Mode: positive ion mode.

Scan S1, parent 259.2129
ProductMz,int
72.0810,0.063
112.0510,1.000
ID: Likely formula C12H26N4O2 ([M+H]+, ion C12H27N4O2+). Class: Carboxylic acids and derivatives. This scan alone may not settle the call. Confidence 0.91. The spectrum may be mixed. Retention 0.8 min. CE 35.
Possible structures for C12H26N4O2 [M+H]+ (probability): CC(=O)NC(CCCCN)C(=O)NCCCCN (in silico) (17%); something else (83%)
Fragment ions: 72.0810 = C4H10N+; 112.0510 = C4H6N3O+

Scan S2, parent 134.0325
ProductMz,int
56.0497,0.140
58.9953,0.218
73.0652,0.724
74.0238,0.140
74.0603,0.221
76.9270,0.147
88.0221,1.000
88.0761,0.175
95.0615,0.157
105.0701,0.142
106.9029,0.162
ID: Best ion formula, uncertain: C4H5N3NaO+. This ion alone may not settle the call. Much of the strong signal is not assigned to this ion. The spectrum may be mixed. Retention 0.8 min. CE 35.

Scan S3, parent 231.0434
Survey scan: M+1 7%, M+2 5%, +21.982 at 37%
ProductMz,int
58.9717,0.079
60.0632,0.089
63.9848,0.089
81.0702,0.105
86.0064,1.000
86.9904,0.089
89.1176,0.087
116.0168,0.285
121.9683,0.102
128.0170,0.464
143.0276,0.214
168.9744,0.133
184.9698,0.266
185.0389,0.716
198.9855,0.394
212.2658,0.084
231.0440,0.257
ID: Neutral losses: CH2O2 to 185.0389. Formula candidates: C8H11N2O4S+ (56% of fragment height). If right, neutral C8H10N2O4S, [M+H]+. Assuming C8H11N2O4S+: fragment formulas: 185.0389 C7H9N2O2S+, 143.0276 C5H7N2OS+, 128.0170 C5H6NOS+, 116.0168 C4H6NOS+, 86.9904 C3H3OS+, 86.0064 C3H4NS+, 81.0702 C6H9+. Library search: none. Retention 5.7 min. CE 35.

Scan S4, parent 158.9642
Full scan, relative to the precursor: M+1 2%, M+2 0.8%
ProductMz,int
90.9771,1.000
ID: Likely inorganic or metal-containing ion. Confidence 0.65. Retention 0.7 min. CE 35.

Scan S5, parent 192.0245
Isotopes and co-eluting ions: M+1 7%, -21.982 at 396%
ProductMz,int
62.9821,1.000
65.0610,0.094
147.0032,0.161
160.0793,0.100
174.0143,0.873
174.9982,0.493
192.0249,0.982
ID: Neutral losses: NH3 to 174.9982, H2O to 174.0143, CH3NO to 147.0032, C5H7NO3 to 62.9821. No formula scored well. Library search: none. Retention 0.8 min. CE 35.

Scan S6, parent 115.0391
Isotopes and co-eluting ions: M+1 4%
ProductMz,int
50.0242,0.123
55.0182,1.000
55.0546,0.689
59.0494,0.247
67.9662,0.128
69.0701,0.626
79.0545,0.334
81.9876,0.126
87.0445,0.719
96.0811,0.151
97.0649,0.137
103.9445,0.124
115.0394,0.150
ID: Best ion formula, uncertain: C5H7O3+. May be an in-source fragment. Confidence 0.55. Retention 2.2 min. CE 35.
Fragment ions: 55.0182 = C3H3O+; 59.0494 = C3H7O+; 87.0445 = C4H7O2+; 115.0394 = C5H7O3+ precursor

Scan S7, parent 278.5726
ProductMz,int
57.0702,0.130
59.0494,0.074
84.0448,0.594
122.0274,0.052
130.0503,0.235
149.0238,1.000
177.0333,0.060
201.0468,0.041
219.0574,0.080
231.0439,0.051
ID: Likely multiply charged ion. This ion alone may not settle the call. Confidence 0.90. The spectrum may be mixed. Retention 2.4 min. CE 35.

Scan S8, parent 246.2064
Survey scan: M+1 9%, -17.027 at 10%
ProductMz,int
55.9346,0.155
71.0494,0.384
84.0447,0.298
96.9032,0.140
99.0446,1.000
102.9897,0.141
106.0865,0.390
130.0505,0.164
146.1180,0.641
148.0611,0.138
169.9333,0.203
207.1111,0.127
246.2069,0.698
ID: Best ion formula, uncertain: C13H28NO3+. Confidence 0.76. Retention 4.2 min. CE 35.
Fragment ions: 71.0494 = C4H7O+; 84.0447 = C4H6NO+; 99.0446 = C5H7O2+; 106.0865 = C4H12NO2+; 146.1180 = C7H16NO2+; 246.2069 = C13H28NO3+ precursor

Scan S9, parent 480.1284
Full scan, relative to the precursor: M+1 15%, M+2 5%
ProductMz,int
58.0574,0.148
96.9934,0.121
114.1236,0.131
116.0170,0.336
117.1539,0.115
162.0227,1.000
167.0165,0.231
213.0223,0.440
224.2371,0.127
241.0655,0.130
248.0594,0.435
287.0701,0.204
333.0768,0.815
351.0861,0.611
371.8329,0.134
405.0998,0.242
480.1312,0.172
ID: Likely formula C17H25N3O11S ([M+H]+, ion C17H26N3O11S+). Class: Carboxylic acids and derivatives. Confidence 0.89. Retention 4.1 min. CE 35.
Fragment ions: 96.9934 = C4HO3+; 116.0170 = C4H6NOS+; 162.0227 = C5H8NO3S+; 167.0165 = C8H7O2S+; 213.0223 = C9H9O4S+; 241.0655 = C10H13N2O3S+; 248.0594 = C9H14NO5S+; 287.0701 = C11H15N2O5S+; 333.0768 = C12H17N2O7S+; 351.0861 = C12H19N2O8S+; 480.1312 = C17H26N3O11S+ precursor

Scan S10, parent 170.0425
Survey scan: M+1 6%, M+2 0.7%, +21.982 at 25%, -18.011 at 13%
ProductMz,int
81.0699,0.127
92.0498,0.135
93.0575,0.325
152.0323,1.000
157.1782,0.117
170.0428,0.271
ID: Likely glutamic acid, NC(CCC(=O)O)C(=O)O (C5H9NO4, [M+Na]+). Confidence 0.74. Retention 0.8 min. CE 35.
Possible structures for C5H9NO4 [M+Na]+ (probability): glutamic acid, NC(CCC(=O)O)C(=O)O (74%); something else (26%)
Fragment ions: 152.0323 = C5H7NNaO3+; 170.0428 = C5H9NNaO4+ precursor

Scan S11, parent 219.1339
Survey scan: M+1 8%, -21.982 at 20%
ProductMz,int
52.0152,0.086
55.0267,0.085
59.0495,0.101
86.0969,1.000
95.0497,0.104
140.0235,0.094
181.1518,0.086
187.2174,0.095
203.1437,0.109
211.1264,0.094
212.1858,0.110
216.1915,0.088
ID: Best ion formula, uncertain: C9H19N2O4+. Confidence 0.73. Retention 4.0 min. CE 35.
Fragment ions: 59.0495 = C3H7O+; 86.0969 = C5H12N+; 95.0497 = C6H7O+

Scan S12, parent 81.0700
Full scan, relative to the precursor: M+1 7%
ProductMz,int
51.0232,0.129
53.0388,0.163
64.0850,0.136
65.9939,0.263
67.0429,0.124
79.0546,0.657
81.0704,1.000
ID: Ion formula C6H9+; adduct and structure open. This scan alone may not settle the call. Retention 7.5 min. CE 35.

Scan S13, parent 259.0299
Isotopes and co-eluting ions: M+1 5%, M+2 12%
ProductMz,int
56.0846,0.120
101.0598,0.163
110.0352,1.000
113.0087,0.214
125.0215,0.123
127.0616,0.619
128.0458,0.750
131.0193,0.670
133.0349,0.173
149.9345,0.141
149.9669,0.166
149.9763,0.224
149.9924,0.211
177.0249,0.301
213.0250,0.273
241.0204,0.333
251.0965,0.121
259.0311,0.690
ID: Neutral losses: H2O to 241.0204, CH2O2 to 213.0250. No formula scored well. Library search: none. Retention 2.2 min. CE 35.

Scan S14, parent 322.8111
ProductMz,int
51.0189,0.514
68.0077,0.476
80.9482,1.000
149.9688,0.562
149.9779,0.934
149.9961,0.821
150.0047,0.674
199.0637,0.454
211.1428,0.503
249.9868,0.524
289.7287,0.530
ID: Likely inorganic or metal-containing ion. This scan alone may not settle the call. Confidence 0.78. Retention 0.7 min. CE 35.

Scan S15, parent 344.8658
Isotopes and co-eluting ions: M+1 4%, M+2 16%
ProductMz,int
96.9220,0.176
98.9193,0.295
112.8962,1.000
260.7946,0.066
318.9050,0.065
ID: Likely inorganic or metal-containing ion. Confidence 0.65. Retention 0.7 min. CE 35.

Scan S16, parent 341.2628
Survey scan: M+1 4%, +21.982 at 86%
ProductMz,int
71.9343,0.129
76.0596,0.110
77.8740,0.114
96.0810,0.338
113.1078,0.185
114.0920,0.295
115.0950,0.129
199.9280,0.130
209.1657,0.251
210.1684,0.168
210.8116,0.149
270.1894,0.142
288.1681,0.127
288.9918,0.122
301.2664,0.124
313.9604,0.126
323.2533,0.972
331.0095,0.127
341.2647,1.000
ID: Best ion formula, uncertain: C18H34N3O3+. The selected precursor is its M+1 isotope peak. Retention 7.2 min. CE 35.

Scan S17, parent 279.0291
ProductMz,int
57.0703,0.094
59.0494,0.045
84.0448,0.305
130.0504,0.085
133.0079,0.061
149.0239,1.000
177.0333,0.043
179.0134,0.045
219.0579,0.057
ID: Low-mass fragments fit 130.0504 C5H8NO3+, 84.0448 C4H6NO+, 57.0703 C4H9+. Often a marker: 84.0448 (glutamate or glutamine fragment); isomers are possible. No formula scored well. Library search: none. The spectrum may be mixed. Retention 2.3 min. CE 35.

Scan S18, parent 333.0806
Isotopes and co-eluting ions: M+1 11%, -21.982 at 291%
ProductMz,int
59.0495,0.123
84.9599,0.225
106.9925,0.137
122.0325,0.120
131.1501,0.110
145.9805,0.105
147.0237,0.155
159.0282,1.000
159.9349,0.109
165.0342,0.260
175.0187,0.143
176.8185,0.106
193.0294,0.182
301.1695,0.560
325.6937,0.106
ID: Ion formula C12H14N4NaO6+; adduct and structure open. This ion alone may not settle the call. Retention 5.2 min. CE 35.

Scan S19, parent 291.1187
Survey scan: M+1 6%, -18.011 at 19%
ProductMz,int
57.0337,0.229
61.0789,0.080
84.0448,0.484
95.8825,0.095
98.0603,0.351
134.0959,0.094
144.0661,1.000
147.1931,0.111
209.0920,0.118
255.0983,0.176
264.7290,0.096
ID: Best ion formula, uncertain: C11H19N2O7+. Class: Carboxylic acids and derivatives. Confidence 0.71. Retention 3.2 min. CE 35.
Possible structures for C11H18N2O7 [M+H]+ (probability): 2-[[(4S)-4-amino-4-carboxybutanoyl]amino]hexanedioic acid, NC(CCC(=O)NC(CCCC(=O)O)C(=O)O)C(=O)O (in silico) (11%); O=CC(NC(=O)C1CCC(=O)N1)C(O)C(O)C(O)CO (3%); something else (86%)
Fragment ions: 57.0337 = C3H5O+; 84.0448 = C4H6NO+; 98.0603 = C5H8NO+; 144.0661 = C6H10NO3+; 209.0920 = C10H13N2O3+; 255.0983 = C11H15N2O5+

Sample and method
Organism: Vibrio cholerae
Instrument: Thermo Fusion Orbitrap
Method: rp pos
Strain: N16961 background
Material: bacterial cells
Run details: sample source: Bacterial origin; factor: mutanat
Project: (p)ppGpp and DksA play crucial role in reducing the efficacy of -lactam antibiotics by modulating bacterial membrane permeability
